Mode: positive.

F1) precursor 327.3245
310.231 7,
303.285 5,
285.307 8,
285.277 100 (C18H37O2+ loss of C3H6),
267.001 3,
266.985 16,
251.048 8,
233.034 14,
228.091 5,
224.984 16,
215.027 12,
192.086 5,
181.159 5,
174.986 13,
168.061 6,
153.067 9,
152.062 16,
83.089 4,
77.040 4,
71.087 5,
57.072 8,
55.058 4
ID: Tentative composition C21H43O2+. This scan alone may not settle the call. (p = 0.70). RT = 396 s.
Chance of each structure for C21H42O2 [M+H]+: 0.13 propyl octadecanoate, CCCCCCCCCCCCCCCCCC(=O)OCCC; 0.07 propan-2-yl octadecanoate, CCCCCCCCCCCCCCCCCC(=O)OC(C)C; 0.80 something else

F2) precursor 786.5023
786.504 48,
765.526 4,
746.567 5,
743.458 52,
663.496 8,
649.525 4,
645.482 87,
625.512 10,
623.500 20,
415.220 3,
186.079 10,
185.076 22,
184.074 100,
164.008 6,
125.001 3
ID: Tentative composition C43H74NNaO8P+. RT = 379 s

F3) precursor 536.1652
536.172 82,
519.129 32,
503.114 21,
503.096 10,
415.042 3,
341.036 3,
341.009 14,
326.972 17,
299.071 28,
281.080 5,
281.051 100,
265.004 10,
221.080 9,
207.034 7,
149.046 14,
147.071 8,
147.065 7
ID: Reads as siloxane background ion. This scan alone may not settle the call. (p = 0.93). RT = 421 s

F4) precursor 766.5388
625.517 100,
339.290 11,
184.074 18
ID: Composition C43H77NO8P+; not identified further. RT = 392 s

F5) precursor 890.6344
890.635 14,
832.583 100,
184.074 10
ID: Composition C48H92NO11S+; not identified further. This scan alone may not settle the call. Much of the strong signal is not assigned to this ion. RT = 372 s

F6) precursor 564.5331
564.532 20 (precursor),
546.523 100 (C36H68NO2+ loss of H2O),
528.513 11 (C36H66NO+ loss of 2 H2O),
516.512 3,
280.263 10 (C18H34NO+),
262.253 74 (C18H32N+),
250.252 6 (C17H32N+)
ID: A weak lead: Cer 36:2;O2, C36H69NO3, [M+H]+. (p = 0.58). RT = 421 s

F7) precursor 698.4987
698.500 47 (precursor),
681.474 100 (C42H65O7+ loss of NH3),
557.493 5 (C37H65O3+),
547.410 2,
547.384 2,
474.417 5 (C27H56NO5+),
413.330 4,
337.281 4,
311.256 4,
119.086 23 (C9H11+)
ID: Tentative composition C42H68NO7+. (p = 0.58). RT = 373 s.
Chance of each structure for C42H64O7 [M+NH4]+: 0.14 CCCCCCCCCCCCCCCCCC(=O)OCC(O)C1OC(c2ccc(C)c(C)c2)OC2COC(c3ccc(C)c(C)c3)OC21; 0.86 something else

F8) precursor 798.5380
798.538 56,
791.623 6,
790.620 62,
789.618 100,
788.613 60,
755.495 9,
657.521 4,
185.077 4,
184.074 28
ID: Composition C45H78NNaO7P+; not identified further. This ion alone may not settle the call. Much of the strong signal is not assigned to this ion. RT = 433 s

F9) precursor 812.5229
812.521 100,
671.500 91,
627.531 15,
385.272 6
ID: Tentative composition C47H75NO8P+. RT = 356 s

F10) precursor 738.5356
597.486 100,
313.272 10 (C19H37O3+),
184.072 2
ID: Probably PC O-32:2, C40H78NO7P, as [M+Na]+. This ion alone may not settle the call. (p = 0.77). RT = 358 s

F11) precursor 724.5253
724.528 74 (precursor),
722.208 2,
706.514 6 (C41H73NO6P+ loss of H2O),
583.510 40 (C39H67O3+),
484.284 11 (C25H43NO6P+),
438.299 4,
364.263 64,
361.275 100 (C23H37O3+),
330.282 2,
279.269 6 (C19H35O+),
269.228 5 (C20H29+),
266.286 6,
203.181 6 (C15H23+),
119.087 2
ID: A weak lead: PE O-36:5, C41H74NO7P, [M+H]+. (p = 0.59). RT = 401 s

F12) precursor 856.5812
856.582 100 (precursor),
797.507 19 (C45H75NaO8P+ loss of C3H9N),
673.513 17,
651.533 2,
513.246 1
ID: Ion C48H84NNaO8P+, likely [M+Na]+ of C48H84NO8P; structure open. (p = 0.88). RT = 408 s

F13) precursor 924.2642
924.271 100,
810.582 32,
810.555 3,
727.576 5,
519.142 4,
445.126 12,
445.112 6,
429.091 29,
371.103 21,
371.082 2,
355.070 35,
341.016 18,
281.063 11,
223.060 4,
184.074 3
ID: Reads as siloxane background ion. This scan alone may not settle the call. (p = 0.93). RT = 413 s

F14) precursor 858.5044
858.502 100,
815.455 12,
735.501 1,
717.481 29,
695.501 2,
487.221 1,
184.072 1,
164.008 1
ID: Tentative composition C49H74NNaO8P+. RT = 347 s

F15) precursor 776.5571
776.556 83 (precursor),
774.065 4,
758.547 10 (C45H77NO6P+ loss of H2O),
635.538 57,
508.282 17 (C27H43NO6P+),
466.329 5 (C23H49NO6P+),
448.318 2,
392.292 81 (C20H43NO4P+),
385.273 100,
384.045 2,
354.279 3,
307.300 11 (C21H39O+),
294.316 8 (C20H40N+),
131.086 2
ID: A weak lead: PE O-40:7, C45H78NO7P, [M+H]+. (p = 0.51). RT = 430 s

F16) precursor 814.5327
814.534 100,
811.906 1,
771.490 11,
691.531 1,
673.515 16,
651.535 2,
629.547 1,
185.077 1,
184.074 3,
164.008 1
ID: Tentative composition C45H78NNaO8P+. RT = 415 s

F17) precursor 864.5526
864.549 93 (precursor),
806.565 34,
804.472 4,
723.529 100,
385.272 3,
184.074 5 (C5H15NO4P+)
ID: Tentative composition C51H79NO8P+. Class: Glycerophospholipids. (p = 0.82). RT = 375 s

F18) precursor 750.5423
750.541 100 (precursor),
748.127 1,
732.526 2,
609.523 43,
510.299 2 (C27H45NO6P+),
484.281 1,
390.277 10,
387.289 34 (C25H39O3+),
364.261 12 (C18H39NO4P+),
361.274 16 (C23H37O3+),
279.267 1,
266.284 1,
184.074 1
ID: Composition C43H77NO7P+; not identified further. (p = 1.00). RT = 404 s

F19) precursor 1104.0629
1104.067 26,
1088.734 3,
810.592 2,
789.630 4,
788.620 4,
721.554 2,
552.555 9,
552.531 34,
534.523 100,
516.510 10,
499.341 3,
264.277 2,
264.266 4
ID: Tentative composition C70H139N2O6+. Much of the strong signal is not assigned to this ion. RT = 436 s

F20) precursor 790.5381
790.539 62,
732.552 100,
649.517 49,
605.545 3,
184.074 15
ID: Composition C45H77NO8P+; not identified further. RT = 376 s

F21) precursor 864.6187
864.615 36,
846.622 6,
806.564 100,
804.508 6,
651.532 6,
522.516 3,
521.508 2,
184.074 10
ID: A weak lead: Hex2Cer 34:1;O2, C46H87NO13, [M+H]+. What was isolated is the M+2 isotope of that ion. (p = 0.59). RT = 355 s

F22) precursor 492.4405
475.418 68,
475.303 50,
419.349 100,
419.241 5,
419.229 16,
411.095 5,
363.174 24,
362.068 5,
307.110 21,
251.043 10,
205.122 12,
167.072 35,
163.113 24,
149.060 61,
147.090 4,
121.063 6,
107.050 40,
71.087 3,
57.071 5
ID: Composition C31H58NO3+; not identified further. This scan alone may not settle the call. RT = 419 s

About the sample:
Species: Mus musculus
Sample metadata: material: Retina; health: control; genotype: db/m control; method: positive ion mode
Title: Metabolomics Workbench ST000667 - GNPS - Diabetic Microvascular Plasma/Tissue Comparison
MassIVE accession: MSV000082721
